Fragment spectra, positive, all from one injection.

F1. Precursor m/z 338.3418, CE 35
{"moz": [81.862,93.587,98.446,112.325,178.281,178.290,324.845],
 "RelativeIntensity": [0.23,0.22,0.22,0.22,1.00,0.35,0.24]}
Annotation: Composition C22H44NO+; not identified further. This scan alone may not settle the call. Some main peaks are unassigned, so the spectrum may be mixed. RT = 900 s

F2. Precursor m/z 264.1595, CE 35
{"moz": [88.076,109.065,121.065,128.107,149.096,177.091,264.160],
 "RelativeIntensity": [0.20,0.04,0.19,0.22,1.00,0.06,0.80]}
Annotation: Fragment formulas: 149.096 C10H13O+, 128.107 C7H14NO+, 88.076 C4H10NO+. Tentatively 1-(4-methoxyphenyl)-2-methyl-2-morpholin-4-ylpropan-1-one, COc1ccc(C(=O)C(C)(C)N2CCOCC2)cc1 or a related isomer (C15H21NO3, [M+H]+). RT = 897 s.
Chance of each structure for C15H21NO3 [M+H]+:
- 31% 1-(4-methoxyphenyl)-2-methyl-2-morpholin-4-ylpropan-1-one, COc1ccc(C(=O)C(C)(C)N2CCOCC2)cc1
- 26% 1-(3-methoxyphenyl)-2-methyl-2-morpholin-4-ylpropan-1-one, COc1cccc(C(=O)C(C)(C)N2CCOCC2)c1
- 43% not listed

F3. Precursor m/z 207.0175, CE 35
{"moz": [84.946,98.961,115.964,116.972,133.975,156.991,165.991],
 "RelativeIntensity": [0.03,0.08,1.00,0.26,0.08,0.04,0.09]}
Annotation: Likely inorganic or metal-containing ion. RT = 896 s

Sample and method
Organism or sample type: Homo sapiens
Mass spectrometer: Thermo Orbitrap Fusion Lumos Tribrid
Study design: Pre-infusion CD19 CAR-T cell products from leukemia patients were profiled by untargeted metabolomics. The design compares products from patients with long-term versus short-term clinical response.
Sample metadata: method: HILIC positive mode; clinical group: leukemia; material: pre-infusion CD19 CAR-T cells; outcome: Short term responders; sample source: CAR-T cells
Study: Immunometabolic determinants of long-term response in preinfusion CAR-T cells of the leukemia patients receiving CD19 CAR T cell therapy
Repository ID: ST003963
